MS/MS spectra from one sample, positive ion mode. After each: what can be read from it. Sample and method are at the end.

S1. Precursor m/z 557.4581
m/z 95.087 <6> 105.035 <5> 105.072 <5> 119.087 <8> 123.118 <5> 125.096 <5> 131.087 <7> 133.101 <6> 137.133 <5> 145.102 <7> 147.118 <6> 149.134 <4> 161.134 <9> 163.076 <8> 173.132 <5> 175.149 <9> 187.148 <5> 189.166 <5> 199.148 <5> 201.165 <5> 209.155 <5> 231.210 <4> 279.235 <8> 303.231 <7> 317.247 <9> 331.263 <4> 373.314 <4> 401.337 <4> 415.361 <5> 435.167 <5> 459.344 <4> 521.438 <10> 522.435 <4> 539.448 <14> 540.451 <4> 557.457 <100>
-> Best ion formula, uncertain: C36H61O4+. Retention 6.6 min.

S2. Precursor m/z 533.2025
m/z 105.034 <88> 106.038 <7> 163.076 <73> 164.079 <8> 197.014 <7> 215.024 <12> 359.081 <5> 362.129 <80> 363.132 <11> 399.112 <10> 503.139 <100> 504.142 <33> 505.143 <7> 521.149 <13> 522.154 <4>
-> Best ion formula, uncertain: C26H26FN8O4+. The call may need more than this one scan. Retention 6.6 min.
Structure candidates for C26H25FN8O4 [M+H]+, most likely first: C#CCN(Cc1cc2c(=O)[nH]c(C)nc2cc1C)c1ccc(C(=O)NC(CCc2nn[nH]n2)C(=O)O)c(F)c1 0.57 | something else 0.43

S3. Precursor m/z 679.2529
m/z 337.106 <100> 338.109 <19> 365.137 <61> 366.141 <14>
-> Tentative formulas, best first: C40H39O10+ (score 0.12, explains 92%). Retention 6.6 min.

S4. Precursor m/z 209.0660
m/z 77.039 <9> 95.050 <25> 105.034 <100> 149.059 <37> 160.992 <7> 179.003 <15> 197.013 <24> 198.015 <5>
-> Possibly a dimer of the ion at 105.034. Tentative formulas, best first: C8H9N4O3+ (score 0.56, explains 64%). If right, neutral C8H8N4O3, [M+H]+. Retention 6.6 min.

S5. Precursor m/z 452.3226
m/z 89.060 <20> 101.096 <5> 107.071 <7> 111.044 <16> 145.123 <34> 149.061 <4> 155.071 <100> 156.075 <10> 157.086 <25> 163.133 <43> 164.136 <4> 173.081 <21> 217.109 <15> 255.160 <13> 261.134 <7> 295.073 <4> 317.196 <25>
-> Tentatively Bis[2-(2-butoxyethoxy)ethyl] hexandioate, CCCCOCCOCCOC(=O)CCCCC(=O)OCCOCCOCCCC (C22H42O8, [M+NH4]+). Retention 6.7 min.
Structure candidates for C22H42O8 [M+NH4]+, most likely first: Bis[2-(2-butoxyethoxy)ethyl] hexandioate, CCCCOCCOCCOC(=O)CCCCC(=O)OCCOCCOCCCC 0.67 | bis[2-[2-(2-methylpropoxy)ethoxy]ethyl] hexanedioate, CC(C)COCCOCCOC(=O)CCCCC(=O)OCCOCCOCC(C)C 0.05 | something else 0.28

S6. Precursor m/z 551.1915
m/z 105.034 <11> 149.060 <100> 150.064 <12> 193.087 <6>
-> Best ion formula, uncertain: C30H31O10+. A better scan would help confirm this. Retention 6.7 min.

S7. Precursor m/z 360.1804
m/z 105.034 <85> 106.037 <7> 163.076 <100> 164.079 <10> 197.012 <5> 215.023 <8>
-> Tentatively Di(propylene glycol) dibenzoate, CC(COCC(C)OC(=O)c1ccccc1)OC(=O)c1ccccc1 (C20H22O5, [M+NH4]+). Likely class: Benzene and substituted derivatives. Retention 6.8 min.
Structure candidates for C20H22O5 [M+NH4]+, most likely first: Di(propylene glycol) dibenzoate, CC(COCC(C)OC(=O)c1ccccc1)OC(=O)c1ccccc1 0.63 | 2-(2-benzoyloxypropoxy)propyl benzoate, CC(COC(=O)c1ccccc1)OCC(C)OC(=O)c1ccccc1 0.14 | 2-(1-benzoyloxypropan-2-yloxy)propyl benzoate, CC(COC(=O)c1ccccc1)OC(C)COC(=O)c1ccccc1 0.06 | 3-(3-benzoyloxypropoxy)propyl benzoate, O=C(OCCCOCCCOC(=O)c1ccccc1)c1ccccc1 0.04 | something else 0.13

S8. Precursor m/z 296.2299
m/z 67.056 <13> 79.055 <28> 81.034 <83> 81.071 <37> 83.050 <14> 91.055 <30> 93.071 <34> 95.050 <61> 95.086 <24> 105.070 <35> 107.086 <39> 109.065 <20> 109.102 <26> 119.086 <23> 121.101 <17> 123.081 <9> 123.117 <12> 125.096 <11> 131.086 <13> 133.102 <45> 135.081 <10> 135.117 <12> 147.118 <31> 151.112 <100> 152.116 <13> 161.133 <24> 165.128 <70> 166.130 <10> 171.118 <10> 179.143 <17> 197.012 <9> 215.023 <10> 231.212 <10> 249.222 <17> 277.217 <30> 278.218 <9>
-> Tentatively the lipid FA 18:3;O (C18H30O3, [M+H]+). What was isolated is the M+1 isotope of that ion. Retention 6.8 min.

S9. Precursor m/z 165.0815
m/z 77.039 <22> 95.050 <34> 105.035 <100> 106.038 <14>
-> Best ion formula, uncertain: C10H11O2+. What was isolated is the M+2 isotope of that ion. Retention 6.8 min.

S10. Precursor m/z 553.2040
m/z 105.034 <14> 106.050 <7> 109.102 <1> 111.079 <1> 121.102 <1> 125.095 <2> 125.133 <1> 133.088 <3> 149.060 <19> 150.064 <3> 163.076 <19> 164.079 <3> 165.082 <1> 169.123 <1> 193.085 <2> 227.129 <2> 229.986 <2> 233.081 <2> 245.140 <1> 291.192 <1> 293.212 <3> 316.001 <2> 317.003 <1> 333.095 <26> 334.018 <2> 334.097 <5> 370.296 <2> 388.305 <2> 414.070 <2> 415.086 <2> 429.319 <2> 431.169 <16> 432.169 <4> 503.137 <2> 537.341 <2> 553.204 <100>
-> Best ion formula, uncertain: C28H34NaO10+. A better scan would help confirm this. Retention 6.8 min.
Structure candidates for C28H34O10 [M+Na]+, most likely first: bis[2-(2-benzoyloxyethoxy)ethyl] hexanedioate, O=C(CCCCC(=O)OCCOCCOC(=O)c1ccccc1)OCCOCCOC(=O)c1ccccc1 0.26 | something else 0.74

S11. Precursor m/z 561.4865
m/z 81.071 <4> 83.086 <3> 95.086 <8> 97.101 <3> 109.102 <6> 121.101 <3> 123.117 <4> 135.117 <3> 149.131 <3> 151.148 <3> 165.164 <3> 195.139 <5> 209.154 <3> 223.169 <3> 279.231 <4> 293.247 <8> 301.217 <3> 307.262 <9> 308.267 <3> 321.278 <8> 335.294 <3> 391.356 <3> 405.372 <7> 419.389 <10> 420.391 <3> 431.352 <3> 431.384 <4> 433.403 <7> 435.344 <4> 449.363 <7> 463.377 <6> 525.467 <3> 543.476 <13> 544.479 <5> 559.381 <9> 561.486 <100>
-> Ion formula C36H65O4+; adduct and structure open. A better scan would help confirm this. Retention 6.8 min.

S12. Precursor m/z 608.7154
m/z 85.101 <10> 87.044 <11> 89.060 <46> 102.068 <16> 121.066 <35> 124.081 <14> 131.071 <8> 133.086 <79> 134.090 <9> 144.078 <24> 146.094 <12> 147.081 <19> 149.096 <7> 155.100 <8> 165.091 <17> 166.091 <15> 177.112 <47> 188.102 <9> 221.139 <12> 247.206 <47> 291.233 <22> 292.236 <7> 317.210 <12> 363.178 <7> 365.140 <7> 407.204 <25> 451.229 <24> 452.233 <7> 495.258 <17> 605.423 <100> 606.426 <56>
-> Low-mass fragments fit 89.060 C4H9O2+, 87.044 C4H7O2+, 85.101 C6H13+. Commonly read as 89.060 (polyethylene glycol unit), though other structures fit. Retention 6.9 min.

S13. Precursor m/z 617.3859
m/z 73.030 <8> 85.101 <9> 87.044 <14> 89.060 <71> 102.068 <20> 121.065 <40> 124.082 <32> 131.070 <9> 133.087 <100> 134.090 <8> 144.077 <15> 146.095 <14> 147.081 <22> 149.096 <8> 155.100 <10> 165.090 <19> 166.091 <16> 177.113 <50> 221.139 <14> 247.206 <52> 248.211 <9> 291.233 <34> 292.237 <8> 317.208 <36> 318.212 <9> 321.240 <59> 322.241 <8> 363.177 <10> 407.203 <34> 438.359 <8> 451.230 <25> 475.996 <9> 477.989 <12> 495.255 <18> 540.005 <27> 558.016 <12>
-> Low-mass fragments fit 89.060 C4H9O2+, 87.044 C4H7O2+, 85.101 C6H13+, 73.030 C3H5O2+. Commonly read as 89.060 (polyethylene glycol unit), though other structures fit. Retention 6.9 min.

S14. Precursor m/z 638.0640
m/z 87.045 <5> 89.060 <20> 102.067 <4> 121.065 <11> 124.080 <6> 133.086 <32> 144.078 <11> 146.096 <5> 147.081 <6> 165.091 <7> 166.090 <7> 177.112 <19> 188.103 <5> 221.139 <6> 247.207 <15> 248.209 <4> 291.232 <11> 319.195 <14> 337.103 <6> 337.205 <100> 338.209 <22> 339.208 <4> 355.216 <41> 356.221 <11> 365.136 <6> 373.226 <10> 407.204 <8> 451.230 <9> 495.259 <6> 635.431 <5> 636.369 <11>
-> Low-mass fragments fit 89.060 C4H9O2+, 87.045 C4H7O2+. Commonly read as 89.060 (polyethylene glycol unit), though other structures fit. Retention 6.9 min.

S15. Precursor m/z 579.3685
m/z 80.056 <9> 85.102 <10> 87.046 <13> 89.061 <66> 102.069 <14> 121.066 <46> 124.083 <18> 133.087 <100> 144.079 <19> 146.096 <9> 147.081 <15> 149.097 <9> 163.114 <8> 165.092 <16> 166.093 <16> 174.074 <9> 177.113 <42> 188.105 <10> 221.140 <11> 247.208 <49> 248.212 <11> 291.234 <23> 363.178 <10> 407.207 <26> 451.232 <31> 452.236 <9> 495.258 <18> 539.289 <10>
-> Low-mass fragments fit 89.061 C4H9O2+, 87.046 C4H7O2+, 85.102 C6H13+. Commonly read as 89.061 (polyethylene glycol unit), though other structures fit. Retention 6.9 min.

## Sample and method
Source: Homo sapiens
Mass spectrometer: maXis
Study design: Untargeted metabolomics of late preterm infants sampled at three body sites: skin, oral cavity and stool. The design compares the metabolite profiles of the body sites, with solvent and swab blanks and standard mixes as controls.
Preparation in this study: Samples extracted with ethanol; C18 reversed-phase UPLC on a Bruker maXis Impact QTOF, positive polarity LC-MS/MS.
Method: C18 RP-UPLC maXis Impact positive mode
Clinical group: healthy late preterm infant
Material: oral cavity swab
Keywords: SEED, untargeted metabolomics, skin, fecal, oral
